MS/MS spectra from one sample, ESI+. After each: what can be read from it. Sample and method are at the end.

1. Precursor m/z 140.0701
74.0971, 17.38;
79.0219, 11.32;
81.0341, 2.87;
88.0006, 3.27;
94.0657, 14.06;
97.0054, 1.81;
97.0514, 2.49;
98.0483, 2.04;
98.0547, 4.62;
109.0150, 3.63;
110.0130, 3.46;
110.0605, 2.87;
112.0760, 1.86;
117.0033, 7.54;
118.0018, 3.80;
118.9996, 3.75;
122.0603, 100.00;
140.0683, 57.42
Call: Precursor loses H2O to 122.0603, CH2O2 to 94.0657. Fragments with one fitting formula: 122.0603 C7H8NO+, 94.0657 C6H8N+, 74.0971 C4H12N+. tR 99 s.

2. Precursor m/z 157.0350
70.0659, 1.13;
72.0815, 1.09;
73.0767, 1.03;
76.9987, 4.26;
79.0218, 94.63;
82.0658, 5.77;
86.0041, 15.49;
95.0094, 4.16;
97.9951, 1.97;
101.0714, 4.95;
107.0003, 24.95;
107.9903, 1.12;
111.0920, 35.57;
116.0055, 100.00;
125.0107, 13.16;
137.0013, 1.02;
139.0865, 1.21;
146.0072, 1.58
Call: Tentative composition C4H13O2S2+. This spectrum alone may not be enough to confirm it. Some main peaks are unassigned, so the spectrum may be mixed. tR 80 s.

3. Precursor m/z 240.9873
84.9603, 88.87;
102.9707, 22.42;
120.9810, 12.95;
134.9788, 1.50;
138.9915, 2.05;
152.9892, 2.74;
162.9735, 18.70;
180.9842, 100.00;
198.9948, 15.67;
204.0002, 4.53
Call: Likely inorganic or metal-containing ion. tR 94 s.

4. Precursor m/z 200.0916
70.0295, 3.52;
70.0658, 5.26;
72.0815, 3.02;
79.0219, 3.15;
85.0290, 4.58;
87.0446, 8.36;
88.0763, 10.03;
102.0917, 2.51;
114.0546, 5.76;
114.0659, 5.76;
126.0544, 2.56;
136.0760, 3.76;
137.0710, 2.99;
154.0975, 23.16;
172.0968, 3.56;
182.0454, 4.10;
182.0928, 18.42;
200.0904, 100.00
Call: Precursor loses CO to 172.0968, CH2O2 + H2O to 136.0760. Fragments with one fitting formula: 172.0968 C8H14NO3+, 154.0975 C7H12N3O+, 137.0710 C7H9N2O+, 136.0760 C8H10NO+, 114.0546 C5H8NO2+, 102.0917 C5H12NO+, 88.0763 C4H10NO+, 87.0446 C4H7O2+, 85.0290 C4H5O2+, 72.0815 C4H10N+. tR 105 s.

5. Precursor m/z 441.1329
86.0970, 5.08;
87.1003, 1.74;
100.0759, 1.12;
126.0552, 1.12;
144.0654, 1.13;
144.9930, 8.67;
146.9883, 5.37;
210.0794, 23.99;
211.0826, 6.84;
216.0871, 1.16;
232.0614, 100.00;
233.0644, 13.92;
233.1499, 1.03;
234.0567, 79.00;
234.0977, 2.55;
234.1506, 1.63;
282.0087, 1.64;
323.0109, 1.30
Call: Tentative composition C14H30N2NaO8S2+. Class: Oxazinanes. tR 77 s.
Peak formulas, by exact mass: 210.0794 C7H16NO4S+; 144.9930 C3H6NaO3S+; 86.0970 C5H12N+

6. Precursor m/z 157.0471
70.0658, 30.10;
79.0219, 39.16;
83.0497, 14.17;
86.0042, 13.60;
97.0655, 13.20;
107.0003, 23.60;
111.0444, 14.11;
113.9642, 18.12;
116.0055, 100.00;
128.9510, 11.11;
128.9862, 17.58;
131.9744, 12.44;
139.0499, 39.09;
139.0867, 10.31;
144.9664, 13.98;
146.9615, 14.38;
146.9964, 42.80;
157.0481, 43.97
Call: No confident match or formula. tR 143 s.

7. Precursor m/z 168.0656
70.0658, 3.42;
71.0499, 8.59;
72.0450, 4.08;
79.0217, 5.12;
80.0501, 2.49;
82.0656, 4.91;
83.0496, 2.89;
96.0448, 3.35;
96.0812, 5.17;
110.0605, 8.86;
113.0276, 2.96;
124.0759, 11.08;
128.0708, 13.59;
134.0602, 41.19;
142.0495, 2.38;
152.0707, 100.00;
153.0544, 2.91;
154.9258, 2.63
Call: Composition C8H10NO3+; not identified further. tR 141 s.

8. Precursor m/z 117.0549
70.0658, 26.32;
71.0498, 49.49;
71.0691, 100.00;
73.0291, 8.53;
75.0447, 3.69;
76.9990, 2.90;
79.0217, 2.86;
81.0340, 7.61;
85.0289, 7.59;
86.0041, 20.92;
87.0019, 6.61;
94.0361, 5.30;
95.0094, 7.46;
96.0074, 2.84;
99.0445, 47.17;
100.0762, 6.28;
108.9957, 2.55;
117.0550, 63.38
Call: Precursor loses H2O to 99.0445, CH2O2 to 71.0498. Fragments with one fitting formula: 99.0445 C5H7O2+, 85.0289 C4H5O2+, 73.0291 C3H5O2+, 71.0498 C4H7O+. tR 144 s.

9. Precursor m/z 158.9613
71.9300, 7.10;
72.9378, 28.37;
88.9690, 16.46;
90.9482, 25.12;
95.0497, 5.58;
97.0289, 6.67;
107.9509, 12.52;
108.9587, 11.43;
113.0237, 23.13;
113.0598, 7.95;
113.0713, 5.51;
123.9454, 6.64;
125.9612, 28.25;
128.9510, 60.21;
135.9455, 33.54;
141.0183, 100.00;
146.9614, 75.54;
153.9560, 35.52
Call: Likely inorganic or metal-containing ion. tR 139 s.

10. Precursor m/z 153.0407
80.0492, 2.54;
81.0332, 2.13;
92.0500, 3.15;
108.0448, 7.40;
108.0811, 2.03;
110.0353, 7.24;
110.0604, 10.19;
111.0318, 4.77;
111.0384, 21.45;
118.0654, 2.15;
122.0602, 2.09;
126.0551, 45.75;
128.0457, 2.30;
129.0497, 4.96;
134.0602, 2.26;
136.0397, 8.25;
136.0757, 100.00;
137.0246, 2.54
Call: Ion C5H5N4O2+, likely [M+H]+ of C5H4N4O2; structure open. Some main peaks are unassigned, so the spectrum may be mixed. tR 152 s.

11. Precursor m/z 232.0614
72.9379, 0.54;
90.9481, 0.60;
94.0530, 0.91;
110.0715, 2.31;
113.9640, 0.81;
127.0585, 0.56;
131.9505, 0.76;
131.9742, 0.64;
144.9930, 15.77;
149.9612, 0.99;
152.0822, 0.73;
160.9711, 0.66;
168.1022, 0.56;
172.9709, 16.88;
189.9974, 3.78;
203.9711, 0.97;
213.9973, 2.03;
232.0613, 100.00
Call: Composition C7H15NNaO4S+; not identified further. A better scan would help confirm this. tR 145 s.

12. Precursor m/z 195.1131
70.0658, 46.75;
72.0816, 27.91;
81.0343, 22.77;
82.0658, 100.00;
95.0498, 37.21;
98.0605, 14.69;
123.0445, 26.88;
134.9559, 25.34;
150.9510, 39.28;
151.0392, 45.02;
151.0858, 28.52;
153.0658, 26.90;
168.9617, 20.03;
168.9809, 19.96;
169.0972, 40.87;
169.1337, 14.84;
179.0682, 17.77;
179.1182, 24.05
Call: Ion C10H15N2O2+, likely [M+H]+ of C10H14N2O2; structure open. A better scan would help confirm this. tR 149 s.
Peak formulas, by exact mass: 169.0972 C8H13N2O2+; 153.0658 C7H9N2O2+; 123.0445 C7H7O2+; 98.0605 C5H8NO+; 95.0498 C6H7O+; 82.0658 C5H8N+; 81.0343 C5H5O+; 72.0816 C4H10N+; 70.0658 C4H8N+

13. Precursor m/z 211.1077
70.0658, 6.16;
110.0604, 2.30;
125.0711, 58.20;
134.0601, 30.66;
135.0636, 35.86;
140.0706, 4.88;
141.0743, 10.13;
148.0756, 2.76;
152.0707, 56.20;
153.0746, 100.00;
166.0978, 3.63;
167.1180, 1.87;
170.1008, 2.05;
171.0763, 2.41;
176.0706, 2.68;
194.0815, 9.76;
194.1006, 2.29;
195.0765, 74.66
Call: Composition C10H15N2O3+; not identified further. tR 160 s.
Peak formulas, by exact mass: 195.0765 C9H11N2O3+; 194.0815 C10H12NO3+; 152.0707 C8H10NO2+; 140.0706 C7H10NO2+; 134.0601 C8H8NO+; 125.0711 C6H9N2O+; 70.0658 C4H8N+

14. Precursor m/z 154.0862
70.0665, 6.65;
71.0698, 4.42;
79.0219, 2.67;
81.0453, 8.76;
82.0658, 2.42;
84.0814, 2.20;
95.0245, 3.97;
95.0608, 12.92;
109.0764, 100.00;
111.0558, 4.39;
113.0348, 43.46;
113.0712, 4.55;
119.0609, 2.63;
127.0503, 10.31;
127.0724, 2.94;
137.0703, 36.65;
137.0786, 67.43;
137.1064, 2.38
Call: Tentative composition C8H12NO2+. Some main peaks are unassigned, so the spectrum may be mixed. tR 106 s.

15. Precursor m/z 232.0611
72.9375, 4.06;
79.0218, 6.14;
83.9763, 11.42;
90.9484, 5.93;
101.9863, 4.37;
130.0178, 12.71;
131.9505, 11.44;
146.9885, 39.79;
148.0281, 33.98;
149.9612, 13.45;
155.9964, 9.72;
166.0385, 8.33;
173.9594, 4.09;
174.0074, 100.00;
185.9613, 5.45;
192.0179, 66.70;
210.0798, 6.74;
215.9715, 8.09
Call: Composition C7H15NNaO4S+; not identified further. A better scan would help confirm this. Some main peaks are unassigned, so the spectrum may be mixed. tR 90 s.

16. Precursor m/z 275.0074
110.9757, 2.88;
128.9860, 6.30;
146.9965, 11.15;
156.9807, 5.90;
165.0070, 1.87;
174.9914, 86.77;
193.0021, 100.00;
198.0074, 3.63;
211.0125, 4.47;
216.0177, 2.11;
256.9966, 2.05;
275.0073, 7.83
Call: Likely metal adduct ion. tR 149 s.

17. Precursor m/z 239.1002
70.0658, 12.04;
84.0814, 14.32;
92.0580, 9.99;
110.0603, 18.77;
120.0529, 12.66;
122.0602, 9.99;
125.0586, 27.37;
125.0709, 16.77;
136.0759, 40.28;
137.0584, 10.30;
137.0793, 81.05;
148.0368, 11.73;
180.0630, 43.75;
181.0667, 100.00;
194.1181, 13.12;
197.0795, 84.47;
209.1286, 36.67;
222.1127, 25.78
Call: Ion C9H16N2NaO4+, likely [M+Na]+ of C9H16N2O4; structure open. A better scan would help confirm this. tR 123 s.
Peak formulas, by exact mass: 197.0795 C8H14NaO4+; 180.0630 C7H11NNaO3+; 148.0368 C6H7NNaO2+; 137.0584 C6H10NaO2+; 136.0759 C8H10NO+; 125.0709 C6H9N2O+; 125.0586 C5H10NaO2+; 122.0602 C7H8NO+; 110.0603 C6H8NO+; 84.0814 C5H10N+; 70.0658 C4H8N+
Possible structures for C9H16N2O4 [M+Na]+ (probability): 8% 2,5-Bis(acetylamino)pentanoic acid, CC(=O)NCCCC(NC(C)=O)C(=O)O; 7% CC(CC(N)=O)N1CC(O)CC1C(=O)O; 85% not listed

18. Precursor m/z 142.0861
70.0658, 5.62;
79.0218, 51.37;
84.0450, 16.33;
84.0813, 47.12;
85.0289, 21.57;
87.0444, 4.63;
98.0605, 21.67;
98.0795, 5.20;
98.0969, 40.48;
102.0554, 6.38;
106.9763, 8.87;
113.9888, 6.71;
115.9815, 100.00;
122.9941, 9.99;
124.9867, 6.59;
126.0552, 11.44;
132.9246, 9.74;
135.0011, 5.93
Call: Tentative composition C7H12NO2+. tR 97 s.
Peak formulas, by exact mass: 126.0552 C6H8NO2+; 102.0554 C4H8NO2+; 98.0969 C6H12N+; 98.0605 C5H8NO+; 87.0444 C4H7O2+; 85.0289 C4H5O2+; 84.0813 C5H10N+; 84.0450 C4H6NO+; 70.0658 C4H8N+

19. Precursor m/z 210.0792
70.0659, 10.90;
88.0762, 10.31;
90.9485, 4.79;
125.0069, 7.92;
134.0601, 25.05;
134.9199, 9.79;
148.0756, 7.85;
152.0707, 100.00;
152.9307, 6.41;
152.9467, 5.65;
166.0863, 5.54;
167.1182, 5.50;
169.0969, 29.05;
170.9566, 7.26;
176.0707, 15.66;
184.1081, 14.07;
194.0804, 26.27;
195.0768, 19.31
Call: Composition C7H16NO4S+; not identified further. A better scan would help confirm this. Some main peaks are unassigned, so the spectrum may be mixed. tR 108 s.

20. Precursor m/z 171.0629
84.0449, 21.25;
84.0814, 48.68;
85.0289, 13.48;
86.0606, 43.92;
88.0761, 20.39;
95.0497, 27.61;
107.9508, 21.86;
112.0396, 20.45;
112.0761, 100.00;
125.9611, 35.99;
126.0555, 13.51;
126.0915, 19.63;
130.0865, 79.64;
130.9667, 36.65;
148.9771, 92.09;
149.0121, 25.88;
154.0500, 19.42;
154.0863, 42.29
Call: Fragments with one fitting formula: 126.0555 C6H8NO2+, 112.0396 C5H6NO2+. tR 133 s.

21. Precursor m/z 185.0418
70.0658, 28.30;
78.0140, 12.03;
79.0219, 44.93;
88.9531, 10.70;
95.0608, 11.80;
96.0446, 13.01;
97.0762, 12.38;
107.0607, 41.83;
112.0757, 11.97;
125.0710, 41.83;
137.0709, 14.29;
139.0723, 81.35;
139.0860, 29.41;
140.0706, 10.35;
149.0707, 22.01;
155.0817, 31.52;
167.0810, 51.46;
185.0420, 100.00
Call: No confident match or formula. tR 91 s.

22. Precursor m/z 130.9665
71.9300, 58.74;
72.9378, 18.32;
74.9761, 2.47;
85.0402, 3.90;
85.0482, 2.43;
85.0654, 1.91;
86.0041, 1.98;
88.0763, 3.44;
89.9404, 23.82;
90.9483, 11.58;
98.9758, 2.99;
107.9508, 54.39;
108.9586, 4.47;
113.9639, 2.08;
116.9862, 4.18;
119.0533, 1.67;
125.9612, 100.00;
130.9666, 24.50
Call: Likely inorganic or metal-containing ion. tR 140 s.

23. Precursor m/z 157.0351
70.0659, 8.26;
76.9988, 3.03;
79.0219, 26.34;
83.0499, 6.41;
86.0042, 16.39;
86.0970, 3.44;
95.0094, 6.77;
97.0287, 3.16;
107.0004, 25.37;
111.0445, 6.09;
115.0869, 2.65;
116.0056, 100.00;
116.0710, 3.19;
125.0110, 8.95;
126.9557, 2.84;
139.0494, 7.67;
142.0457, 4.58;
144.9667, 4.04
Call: Composition C4H13O2S2+; not identified further. A better scan would help confirm this. Some main peaks are unassigned, so the spectrum may be mixed. tR 128 s.

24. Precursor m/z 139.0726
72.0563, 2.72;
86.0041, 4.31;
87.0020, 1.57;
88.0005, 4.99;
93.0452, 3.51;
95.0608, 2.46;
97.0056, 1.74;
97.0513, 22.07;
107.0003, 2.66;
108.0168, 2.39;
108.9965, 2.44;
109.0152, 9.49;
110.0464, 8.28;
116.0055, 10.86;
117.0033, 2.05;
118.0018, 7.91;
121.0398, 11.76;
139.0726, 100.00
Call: Composition C4H7N6+; not identified further. May be an in-source fragment. tR 99 s.

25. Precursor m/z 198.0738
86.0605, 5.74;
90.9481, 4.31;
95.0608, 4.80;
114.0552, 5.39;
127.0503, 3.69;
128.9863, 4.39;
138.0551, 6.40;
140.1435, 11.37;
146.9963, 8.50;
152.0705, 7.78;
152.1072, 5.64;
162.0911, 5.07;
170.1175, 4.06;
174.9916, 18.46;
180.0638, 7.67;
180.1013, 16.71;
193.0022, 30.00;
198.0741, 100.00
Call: Tentative composition C7H13NNaO4+. A better scan would help confirm this. tR 147 s.

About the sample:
Study organism: Streptomyces
Acquired on: Q Exactive
Genotype: wild type
Extract: methanol
Medium: MYM
Project: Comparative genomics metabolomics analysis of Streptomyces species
Keywords: Clavulanic acid, Streptomyces, Microbial metabolomics
Repository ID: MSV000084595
